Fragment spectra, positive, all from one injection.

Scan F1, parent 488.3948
MAIN PEAKS [10-100%]: 127.1120 [C8H15O+], 327.2528, 57.0707 [C4H9+], 80.9484, 196.8652, 109.1017 [C8H13+]
OTHER PEAKS [0-10%]: 198.8620, 138.9064, 256.8208, 254.8239, 82.9454, 67.0549 [C5H7+]
Annotation: Ion formula probably C27H54NO6+. Observed at 1167 s.

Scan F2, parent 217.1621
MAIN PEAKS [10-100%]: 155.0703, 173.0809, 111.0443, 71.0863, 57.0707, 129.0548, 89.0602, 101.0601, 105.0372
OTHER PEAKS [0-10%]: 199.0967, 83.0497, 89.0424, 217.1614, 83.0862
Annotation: Not annotated. Observed at 1157 s.

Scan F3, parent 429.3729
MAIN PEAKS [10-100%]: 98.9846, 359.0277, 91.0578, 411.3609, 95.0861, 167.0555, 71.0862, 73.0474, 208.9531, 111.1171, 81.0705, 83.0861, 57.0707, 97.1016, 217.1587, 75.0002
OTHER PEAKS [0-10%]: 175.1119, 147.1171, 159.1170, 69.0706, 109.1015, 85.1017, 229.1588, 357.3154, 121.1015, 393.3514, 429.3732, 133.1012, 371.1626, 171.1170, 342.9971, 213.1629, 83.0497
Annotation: Ion formula probably C29H49O2+. Some main peaks are unassigned, so the spectrum may be mixed. Observed at 1167 s.

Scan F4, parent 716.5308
MAIN PEAKS [10-100%]: 227.1277 [C12H19O4+], 189.1121 [C9H17O4+], 125.0963 [C8H13O+], 397.2216, 511.3999 [C30H55O6+], 97.1015 [C7H13+], 415.2323, 66.9058, 171.1014 [C9H15O3+], 184.0732 [C9H12O4+•], 245.1382 [C12H21O5+]
OTHER PEAKS [0-10%]: 681.4924, 66.9078, 153.0911 [C9H13O2+], 134.0271, 81.0706 [C6H9+]
Annotation: Ion formula probably C39H74NO10+. Observed at 1167 s.

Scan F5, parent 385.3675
MAIN PEAKS [10-100%]: 97.1016 [C7H13+], 83.0861 [C6H11+], 75.0447 [C3H7O2+], 57.0707 [C4H9+], 111.0443, 69.0706 [C5H9+], 101.0600 [C5H9O2+], 57.0343 [C3H5O+], 71.0862 [C5H11+], 129.0547, 93.0551 [C3H9O3+], 111.1171 [C8H15+], 85.1018 [C6H13+], 95.0860 [C7H11+], 55.0550 [C4H7+], 147.0651, 367.3353, 81.0704 [C6H9+]
OTHER PEAKS [0-10%]: 324.3251, 125.1326 [C9H17+], 109.1012 [C8H13+], 123.1170 [C9H15+], 67.0548 [C5H7+], 80.9484
Annotation: Ion C24H49O3+, likely [M+H]+ of C24H48O3; structure open. Estimated probability 0.76. Observed at 1163 s.
Candidates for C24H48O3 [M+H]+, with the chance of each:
  hexyl 12-hydroxyoctadecanoate, CCCCCCOC(=O)CCCCCCCCCCC(O)CCCCCC 6%
  hydroxytetracosanoate, CCCCCCCCCCCCCCCCCCCCCCC(O)C(=O)O 6%
  not listed 88%

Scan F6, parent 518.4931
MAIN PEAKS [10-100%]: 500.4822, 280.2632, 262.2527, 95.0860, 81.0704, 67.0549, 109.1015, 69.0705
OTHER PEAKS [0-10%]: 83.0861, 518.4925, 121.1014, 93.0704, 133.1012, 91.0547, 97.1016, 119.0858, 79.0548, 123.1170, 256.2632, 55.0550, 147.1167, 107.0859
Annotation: The ion is C34H64NO2+. Observed at 1153 s.

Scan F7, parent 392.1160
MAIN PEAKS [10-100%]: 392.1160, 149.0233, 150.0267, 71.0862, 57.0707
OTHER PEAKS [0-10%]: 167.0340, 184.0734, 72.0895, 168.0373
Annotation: By mass alone: 149.0233 C8H5O3+, 71.0862 C5H11+. Often a marker: 149.0233 (phthalate); isomers are possible. Observed at 1157 s.

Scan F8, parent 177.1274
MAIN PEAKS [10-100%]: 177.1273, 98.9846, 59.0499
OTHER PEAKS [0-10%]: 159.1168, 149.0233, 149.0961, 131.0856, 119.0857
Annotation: The ion is C12H17O+. Observed at 1150 s.

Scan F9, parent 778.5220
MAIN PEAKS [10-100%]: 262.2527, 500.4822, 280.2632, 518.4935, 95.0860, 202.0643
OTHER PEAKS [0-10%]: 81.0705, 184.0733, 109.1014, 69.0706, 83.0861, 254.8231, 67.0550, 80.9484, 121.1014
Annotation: By mass alone: 109.1014 C8H13+, 95.0860 C7H11+, 83.0861 C6H11+, 81.0705 C6H9+, 69.0706 C5H9+. Observed at 1150 s.

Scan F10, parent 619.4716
MAIN PEAKS [10-100%]: 93.0704 [C7H9+], 81.0705 [C6H9+], 95.0860 [C7H11+], 67.0550 [C5H7+], 79.0548 [C6H7+], 107.0858 [C8H11+], 121.1014 [C9H13+], 91.0548 [C7H7+], 131.0856 [C10H11+], 105.0702 [C8H9+], 119.0857 [C9H11+], 145.1012 [C11H13+], 133.1011 [C10H13+], 117.0702 [C9H9+], 159.1171 [C12H15+], 135.1170 [C10H15+], 109.1014 [C8H13+], 129.0548 [C6H9O3+], 69.0706 [C5H9+], 57.0707 [C4H9+], 83.0861 [C6H11+], 177.1638 [C13H21+]
OTHER PEAKS [0-10%]: 161.1327 [C12H17+], 147.1168 [C11H15+], 129.0700 [C10H9+], 97.0652 [C6H9O+], 143.0853 [C11H11+], 197.1326 [C15H17+], 236.9688, 55.0550 [C4H7+], 55.0187 [C3H3O+], 201.1641 [C15H21+], 246.1910, 187.1483 [C14H19+], 97.1018 [C7H13+], 185.1322 [C14H17+]
Annotation: Ion formula probably C41H63O4+. Observed at 1161 s.

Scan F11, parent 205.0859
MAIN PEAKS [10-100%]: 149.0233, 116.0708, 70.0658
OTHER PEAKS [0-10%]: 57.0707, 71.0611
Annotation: Mass differences fit C4H8 to 149.0233. By mass alone: 149.0233 C8H5O3+, 71.0611 C3H7N2+. Often a marker: 149.0233 (phthalate); isomers are possible. Observed at 1157 s.

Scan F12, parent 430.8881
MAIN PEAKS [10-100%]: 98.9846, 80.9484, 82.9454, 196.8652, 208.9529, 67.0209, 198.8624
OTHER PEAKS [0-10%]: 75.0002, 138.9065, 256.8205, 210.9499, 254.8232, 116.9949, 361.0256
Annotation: Reads as inorganic or metal-containing ion. Estimated probability 0.80. Observed at 1147 s.

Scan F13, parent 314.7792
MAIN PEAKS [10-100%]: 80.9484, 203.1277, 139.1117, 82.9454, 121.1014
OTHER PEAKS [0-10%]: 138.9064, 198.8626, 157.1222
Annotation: Unknown. Observed at 1147 s.

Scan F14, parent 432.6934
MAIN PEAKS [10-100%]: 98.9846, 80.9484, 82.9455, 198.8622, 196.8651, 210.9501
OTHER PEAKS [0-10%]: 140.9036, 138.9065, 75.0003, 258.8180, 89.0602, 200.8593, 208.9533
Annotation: Reads as inorganic or metal-containing ion. Estimated probability 0.80. Observed at 1157 s.

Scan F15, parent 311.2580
MAIN PEAKS [10-100%]: 237.1120, 209.1172, 311.2574 [C19H35O3+ precursor], 83.0861 [C6H11+], 69.0705 [C5H9+], 81.0704 [C6H9+], 95.0860 [C7H11+], 80.9484, 57.0707 [C4H9+], 97.1016 [C7H13+], 135.1169 [C10H15+], 121.1013 [C9H13+], 82.9454, 57.0343 [C3H5O+], 109.1015 [C8H13+], 67.0549 [C5H7+], 93.0704 [C7H9+], 123.1171 [C9H15+], 71.0861 [C5H11+], 55.0550 [C4H7+], 107.0860 [C8H11+], 111.1171 [C8H15+]
OTHER PEAKS [0-10%]: 255.1229, 149.1331 [C11H17+], 85.1017 [C6H13+], 97.0652 [C6H9O+]
Annotation: The ion is C19H35O3+. Class: Glycerolipids. Estimated probability 1.00. Observed at 1154 s.

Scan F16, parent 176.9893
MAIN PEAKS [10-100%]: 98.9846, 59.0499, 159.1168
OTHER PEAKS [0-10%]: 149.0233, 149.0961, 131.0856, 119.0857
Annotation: Unassigned. Observed at 1144 s.

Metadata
Source given for the study: Bathymodiolus antarcticus|1684310
Acquired on: Q Exactive
Preparation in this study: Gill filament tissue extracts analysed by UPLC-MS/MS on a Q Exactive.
Material: gill filament
Title: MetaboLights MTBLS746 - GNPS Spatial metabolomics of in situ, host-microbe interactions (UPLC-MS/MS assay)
